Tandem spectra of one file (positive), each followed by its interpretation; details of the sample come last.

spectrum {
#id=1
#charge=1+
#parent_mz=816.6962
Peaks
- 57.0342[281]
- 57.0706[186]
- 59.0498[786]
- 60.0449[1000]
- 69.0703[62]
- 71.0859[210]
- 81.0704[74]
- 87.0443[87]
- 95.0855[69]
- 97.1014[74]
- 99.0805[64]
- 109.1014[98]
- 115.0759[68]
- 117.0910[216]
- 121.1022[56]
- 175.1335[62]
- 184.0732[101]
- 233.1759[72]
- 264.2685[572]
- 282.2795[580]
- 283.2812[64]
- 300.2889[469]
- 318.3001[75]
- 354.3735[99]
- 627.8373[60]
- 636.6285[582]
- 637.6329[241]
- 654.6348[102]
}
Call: Low-mass fragments fit 121.1022 C9H13+, 115.0759 C6H11O2+, 109.1014 C8H13+, 97.1014 C7H13+, 95.0855 C7H11+, 87.0443 C4H7O2+, 81.0704 C6H9+, 71.0859 C5H11+, 69.0703 C5H9+, 60.0449 C2H6NO+, 59.0498 C3H7O+, 57.0706 C4H9+, 57.0342 C3H5O+. Retention 5.7 min.

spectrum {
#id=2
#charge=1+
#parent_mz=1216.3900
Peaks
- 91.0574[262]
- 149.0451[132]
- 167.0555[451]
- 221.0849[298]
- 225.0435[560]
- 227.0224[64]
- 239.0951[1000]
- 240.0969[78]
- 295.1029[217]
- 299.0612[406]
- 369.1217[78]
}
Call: Reads as siloxane background ion. Confidence 0.95. Retention 5.9 min.

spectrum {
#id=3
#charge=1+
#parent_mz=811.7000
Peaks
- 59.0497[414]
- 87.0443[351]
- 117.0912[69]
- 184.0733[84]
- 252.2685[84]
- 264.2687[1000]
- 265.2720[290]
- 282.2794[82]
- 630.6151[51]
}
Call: Low-mass fragments fit 87.0443 C4H7O2+, 59.0497 C3H7O+. Retention 5.7 min.

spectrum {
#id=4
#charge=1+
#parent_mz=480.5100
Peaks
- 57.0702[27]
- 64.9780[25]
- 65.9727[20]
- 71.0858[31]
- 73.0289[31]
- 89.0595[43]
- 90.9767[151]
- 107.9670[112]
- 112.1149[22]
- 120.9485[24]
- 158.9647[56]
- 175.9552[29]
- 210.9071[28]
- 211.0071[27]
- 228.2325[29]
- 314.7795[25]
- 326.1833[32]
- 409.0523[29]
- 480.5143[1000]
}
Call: Low-mass fragments fit 89.0595 C4H9O2+, 73.0289 C3H5O2+, 71.0858 C5H11+, 57.0702 C4H9+. Retention 6.7 min.

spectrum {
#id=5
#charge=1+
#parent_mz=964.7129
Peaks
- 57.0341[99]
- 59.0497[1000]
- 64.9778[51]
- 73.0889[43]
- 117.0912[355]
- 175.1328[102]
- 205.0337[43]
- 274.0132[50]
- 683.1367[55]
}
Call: [M+NH4]+ of C48H98O17, probably CC(O)COC(C)COC(C)COC(C)COC(C)COC(C)COC(C)COC(C)COC(C)COC(C)COC(C)COC(C)COC(C)COC(C)COC(C)COC(C)CO. Class: Organooxygen compounds. Confidence 0.73. Retention 4.6 min.
Fragment ions: 205.0337 = C7H9O7+ | 175.1328 = C9H19O3+ | 117.0912 = C6H13O2+ | 59.0497 = C3H7O+ | 57.0341 = C3H5O+
Chance of each structure for C48H98O17 [M+NH4]+: CC(O)COC(C)COC(C)COC(C)COC(C)COC(C)COC(C)COC(C)COC(C)COC(C)COC(C)COC(C)COC(C)COC(C)COC(C)COC(C)CO 0.73 | something else 0.27

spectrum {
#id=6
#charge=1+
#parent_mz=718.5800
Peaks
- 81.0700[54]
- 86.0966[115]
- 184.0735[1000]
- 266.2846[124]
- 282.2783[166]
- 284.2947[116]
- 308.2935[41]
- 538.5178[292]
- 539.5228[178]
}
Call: Precursor loses C6H12O6 to 538.5178. Low-mass fragments fit 86.0966 C5H12N+, 81.0700 C6H9+. Formula candidates: C40H81NO7P+ (75% of fragment height). Retention 5.0 min.

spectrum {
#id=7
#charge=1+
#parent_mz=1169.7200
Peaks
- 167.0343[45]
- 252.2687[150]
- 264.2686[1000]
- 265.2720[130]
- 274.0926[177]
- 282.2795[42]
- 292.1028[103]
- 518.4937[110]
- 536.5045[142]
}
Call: Tentatively GM3 t18:0/16:1, CCCCCCCCCC=CCCCCC(=O)NC(COC1OC(CO)C(OC2OC(CO)C(O)C(OC3(C(=O)O)CC(O)C(NC(C)=O)C(C(O)C(O)CO)O3)C2O)C(O)C1O)C(O)C(O)CCCCCCCCCCCCCC or a related isomer (C57H104N2O22, [M+H]+). Class: Sphingolipids. Confidence 0.50. Retention 4.8 min.
Fragment ions: 518.4937 = C34H64NO2+ | 292.1028 = C11H18NO8+ | 282.2795 = C18H36NO+ | 274.0926 = C11H16NO7+ | 264.2686 = C18H34N+ | 252.2687 = C17H34N+ | 167.0343 = C8H7O4+

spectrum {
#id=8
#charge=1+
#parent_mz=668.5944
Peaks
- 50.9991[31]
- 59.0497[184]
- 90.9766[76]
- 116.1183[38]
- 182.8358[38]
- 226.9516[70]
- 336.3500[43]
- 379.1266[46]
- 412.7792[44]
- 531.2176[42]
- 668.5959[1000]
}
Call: Ion formula C42H79NNaO3+; adduct and structure open. This ion alone may not settle the call. Retention 6.7 min.

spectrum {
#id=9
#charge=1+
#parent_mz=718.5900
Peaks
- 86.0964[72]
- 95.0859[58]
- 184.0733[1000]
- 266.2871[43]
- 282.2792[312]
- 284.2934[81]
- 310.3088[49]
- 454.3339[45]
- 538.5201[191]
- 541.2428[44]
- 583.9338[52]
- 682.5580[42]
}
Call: Low-mass fragments fit 95.0859 C7H11+, 86.0964 C5H12N+. Retention 4.8 min.

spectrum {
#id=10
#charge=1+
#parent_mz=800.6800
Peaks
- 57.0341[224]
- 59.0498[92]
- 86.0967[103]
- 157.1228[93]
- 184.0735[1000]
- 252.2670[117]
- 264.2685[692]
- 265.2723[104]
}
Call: Low-mass fragments fit 86.0967 C5H12N+, 59.0498 C3H7O+, 57.0341 C3H5O+. Retention 5.0 min.

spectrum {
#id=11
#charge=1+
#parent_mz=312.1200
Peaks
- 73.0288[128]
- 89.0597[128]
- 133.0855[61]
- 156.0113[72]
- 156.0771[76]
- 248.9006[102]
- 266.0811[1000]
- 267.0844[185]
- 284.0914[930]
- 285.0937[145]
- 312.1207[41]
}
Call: Low-mass fragments fit 89.0597 C4H9O2+, 73.0288 C3H5O2+. Retention 3.4 min.

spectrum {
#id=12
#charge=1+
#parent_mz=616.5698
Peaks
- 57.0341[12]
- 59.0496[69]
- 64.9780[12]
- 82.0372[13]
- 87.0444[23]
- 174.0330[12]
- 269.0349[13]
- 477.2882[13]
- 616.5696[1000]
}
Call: Low-mass fragments fit 87.0444 C4H7O2+, 59.0496 C3H7O+, 57.0341 C3H5O+. Formula candidates: C40H74NO3+ (58% of fragment height). Retention 6.6 min.

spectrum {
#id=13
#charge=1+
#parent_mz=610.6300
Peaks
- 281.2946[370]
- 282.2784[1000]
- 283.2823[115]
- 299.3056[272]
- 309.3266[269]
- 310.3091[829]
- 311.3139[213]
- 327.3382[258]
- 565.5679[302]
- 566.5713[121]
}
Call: Ion formula probably C38H80N3O2+. This ion alone may not settle the call. Confidence 0.64. Retention 6.4 min.
Fragment ions: 565.5679 = C36H73N2O2+ | 327.3382 = C20H43N2O+ | 310.3091 = C20H40NO+ | 309.3266 = C20H41N2+ | 299.3056 = C18H39N2O+ | 282.2784 = C18H36NO+ | 281.2946 = C18H37N2+

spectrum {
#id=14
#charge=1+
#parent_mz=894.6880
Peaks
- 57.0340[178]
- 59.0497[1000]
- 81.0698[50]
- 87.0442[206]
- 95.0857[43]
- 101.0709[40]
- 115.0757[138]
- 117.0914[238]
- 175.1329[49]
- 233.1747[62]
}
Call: Low-mass fragments fit 87.0442 C4H7O2+, 81.0698 C6H9+, 59.0497 C3H7O+, 57.0340 C3H5O+. Retention 6.7 min.

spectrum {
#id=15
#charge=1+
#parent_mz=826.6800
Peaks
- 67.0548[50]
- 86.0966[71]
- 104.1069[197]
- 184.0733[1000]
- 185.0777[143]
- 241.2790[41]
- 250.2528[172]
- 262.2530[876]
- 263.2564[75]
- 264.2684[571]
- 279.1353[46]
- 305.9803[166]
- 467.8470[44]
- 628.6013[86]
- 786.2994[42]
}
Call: Low-mass fragments fit 104.1069 C5H14NO+, 86.0966 C5H12N+, 67.0548 C5H7+. Retention 5.2 min.

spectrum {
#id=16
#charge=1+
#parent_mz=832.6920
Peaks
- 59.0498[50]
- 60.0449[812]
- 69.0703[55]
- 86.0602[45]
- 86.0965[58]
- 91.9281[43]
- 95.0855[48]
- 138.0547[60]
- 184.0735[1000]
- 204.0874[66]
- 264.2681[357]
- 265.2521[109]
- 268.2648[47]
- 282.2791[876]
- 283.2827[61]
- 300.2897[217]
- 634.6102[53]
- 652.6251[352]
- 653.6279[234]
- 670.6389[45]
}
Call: Precursor loses C6H12O6 to 652.6251. Low-mass fragments fit 86.0965 C5H12N+, 69.0703 C5H9+, 60.0449 C2H6NO+. Retention 5.1 min.

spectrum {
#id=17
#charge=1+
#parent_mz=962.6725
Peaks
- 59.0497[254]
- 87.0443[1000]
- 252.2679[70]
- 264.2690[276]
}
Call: Low-mass fragments fit 87.0443 C4H7O2+, 59.0497 C3H7O+. Retention 5.1 min.

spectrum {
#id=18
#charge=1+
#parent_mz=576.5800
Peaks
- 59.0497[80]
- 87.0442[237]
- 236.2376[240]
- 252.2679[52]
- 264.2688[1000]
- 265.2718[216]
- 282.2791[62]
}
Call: Low-mass fragments fit 87.0442 C4H7O2+, 59.0497 C3H7O+. Retention 6.6 min.

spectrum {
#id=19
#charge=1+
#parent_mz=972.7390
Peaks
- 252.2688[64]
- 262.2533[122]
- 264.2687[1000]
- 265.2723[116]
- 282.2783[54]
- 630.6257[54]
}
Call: Likely the lipid Hex2Cer 42:2;O2 (C54H101NO13, [M+H]+). A better scan would help confirm this. Confidence 0.87. Retention 5.7 min.
Fragment ions: 282.2783 = C18H36NO+ | 264.2687 = C18H34N+ | 262.2533 = C18H32N+ | 252.2688 = C17H34N+

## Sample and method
Organism: Homo sapiens
Mass spectrometer: Q Exactive
Sample metadata: method: C18 reverse phase, positive ESI, Q Exactive; extract: ethanol-water (9:1); run type: standard
Repository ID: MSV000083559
